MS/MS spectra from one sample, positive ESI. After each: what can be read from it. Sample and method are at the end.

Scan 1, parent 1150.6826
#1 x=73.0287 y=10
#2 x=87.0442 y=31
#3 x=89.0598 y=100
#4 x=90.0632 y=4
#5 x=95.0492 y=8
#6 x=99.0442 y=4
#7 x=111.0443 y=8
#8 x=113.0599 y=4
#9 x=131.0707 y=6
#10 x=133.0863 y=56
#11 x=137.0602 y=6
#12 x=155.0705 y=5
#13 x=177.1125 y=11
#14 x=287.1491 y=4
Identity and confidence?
Low-mass fragments fit 133.0863 C6H13O3+, 95.0492 C6H7O+, 89.0598 C4H9O2+, 87.0442 C4H7O2+, 73.0287 C3H5O2+. Often a marker: 133.0863 (polyethylene glycol unit), 89.0598 (polyethylene glycol unit); isomers are possible. Retention time: 3.0 min.

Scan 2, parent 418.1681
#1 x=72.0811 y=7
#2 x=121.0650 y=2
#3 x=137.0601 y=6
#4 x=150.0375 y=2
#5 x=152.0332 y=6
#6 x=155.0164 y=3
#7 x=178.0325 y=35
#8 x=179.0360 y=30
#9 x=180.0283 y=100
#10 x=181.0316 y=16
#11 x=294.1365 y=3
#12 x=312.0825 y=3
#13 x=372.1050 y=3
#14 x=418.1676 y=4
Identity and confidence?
Low-mass fragments fit 137.0601 C8H9O2+, 72.0811 C4H10N+. Retention time: 3.5 min.

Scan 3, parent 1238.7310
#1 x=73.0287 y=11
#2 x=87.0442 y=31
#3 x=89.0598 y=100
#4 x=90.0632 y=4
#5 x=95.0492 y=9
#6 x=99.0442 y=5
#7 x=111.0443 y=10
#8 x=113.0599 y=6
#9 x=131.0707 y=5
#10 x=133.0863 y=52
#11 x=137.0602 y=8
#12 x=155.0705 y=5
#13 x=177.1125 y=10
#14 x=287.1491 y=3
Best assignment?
Low-mass fragments fit 133.0863 C6H13O3+, 111.0443 C6H7O2+, 89.0598 C4H9O2+, 87.0442 C4H7O2+, 73.0287 C3H5O2+. Often a marker: 133.0863 (polyethylene glycol unit), 89.0598 (polyethylene glycol unit); isomers are possible. Retention time: 3.1 min.

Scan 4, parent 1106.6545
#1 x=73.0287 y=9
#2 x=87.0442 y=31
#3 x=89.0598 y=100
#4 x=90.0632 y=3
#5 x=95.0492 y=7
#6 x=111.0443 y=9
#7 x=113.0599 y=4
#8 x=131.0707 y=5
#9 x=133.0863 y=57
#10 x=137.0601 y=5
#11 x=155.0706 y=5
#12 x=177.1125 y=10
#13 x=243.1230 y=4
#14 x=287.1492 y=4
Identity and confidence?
Low-mass fragments fit 133.0863 C6H13O3+, 111.0443 C6H7O2+, 89.0598 C4H9O2+, 87.0442 C4H7O2+, 73.0287 C3H5O2+. Often a marker: 133.0863 (polyethylene glycol unit), 89.0598 (polyethylene glycol unit); isomers are possible. Retention time: 3.0 min.

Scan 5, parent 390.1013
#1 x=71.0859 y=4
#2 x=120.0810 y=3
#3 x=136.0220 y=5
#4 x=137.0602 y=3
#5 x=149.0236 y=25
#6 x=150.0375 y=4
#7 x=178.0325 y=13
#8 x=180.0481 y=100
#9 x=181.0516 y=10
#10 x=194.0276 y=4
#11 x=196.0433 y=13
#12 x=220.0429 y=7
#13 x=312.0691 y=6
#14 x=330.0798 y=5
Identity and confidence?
Fragment formulas: 312.0691 C17H14NO3S+, 220.0429 C11H10NO2S+, 196.0433 C9H10NO2S+, 180.0481 C9H10NOS+, 178.0325 C9H8NOS+, 149.0236 C8H5O3+. Ion formula probably C19H20NO6S+. (p = 0.81). Retention time: 3.4 min.

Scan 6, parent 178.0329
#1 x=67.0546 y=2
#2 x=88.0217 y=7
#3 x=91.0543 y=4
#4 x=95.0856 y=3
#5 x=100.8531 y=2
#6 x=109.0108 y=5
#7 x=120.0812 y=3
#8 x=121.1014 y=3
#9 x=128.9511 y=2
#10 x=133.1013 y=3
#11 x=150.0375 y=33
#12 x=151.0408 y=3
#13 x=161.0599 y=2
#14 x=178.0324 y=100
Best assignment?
Mass differences fit CO to 150.0375. Low-mass fragments fit 91.0543 C7H7+. Retention time: 3.5 min.

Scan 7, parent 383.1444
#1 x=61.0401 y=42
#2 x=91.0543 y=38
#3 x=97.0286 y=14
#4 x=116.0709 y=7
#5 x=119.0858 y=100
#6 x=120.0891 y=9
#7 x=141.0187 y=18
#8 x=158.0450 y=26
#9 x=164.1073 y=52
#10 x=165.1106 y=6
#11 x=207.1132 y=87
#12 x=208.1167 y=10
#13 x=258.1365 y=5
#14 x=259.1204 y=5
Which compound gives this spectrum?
Candidate ion formulas, none certain: C17H23N2O8+ 0.31. Mass differences fit C6H8O6 to 207.1132. Low-mass fragments fit 164.1073 C10H14NO+, 158.0450 C6H8NO4+, 141.0187 C6H5O4+, 119.0858 C9H11+, 91.0543 C7H7+. Often a marker: 91.0543 (benzyl or tropylium); isomers are possible. Retention time: 3.1 min.

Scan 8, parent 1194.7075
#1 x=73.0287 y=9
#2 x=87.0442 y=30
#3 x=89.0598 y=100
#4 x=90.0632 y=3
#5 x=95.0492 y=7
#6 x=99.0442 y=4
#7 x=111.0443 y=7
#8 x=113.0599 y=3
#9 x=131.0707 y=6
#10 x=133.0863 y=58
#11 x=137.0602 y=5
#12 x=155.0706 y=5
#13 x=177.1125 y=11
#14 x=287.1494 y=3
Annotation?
Low-mass fragments fit 133.0863 C6H13O3+, 111.0443 C6H7O2+, 89.0598 C4H9O2+, 87.0442 C4H7O2+, 73.0287 C3H5O2+. Often a marker: 133.0863 (polyethylene glycol unit), 89.0598 (polyethylene glycol unit); isomers are possible. Retention time: 3.1 min.

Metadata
Sample origin: Homo sapiens
Instrument: Q Exactive
Preparation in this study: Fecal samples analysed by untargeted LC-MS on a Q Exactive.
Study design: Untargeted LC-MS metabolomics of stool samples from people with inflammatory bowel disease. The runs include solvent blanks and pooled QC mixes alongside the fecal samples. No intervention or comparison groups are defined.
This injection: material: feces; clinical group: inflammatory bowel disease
Dataset: IBD Stool Samples Metabolomics
MassIVE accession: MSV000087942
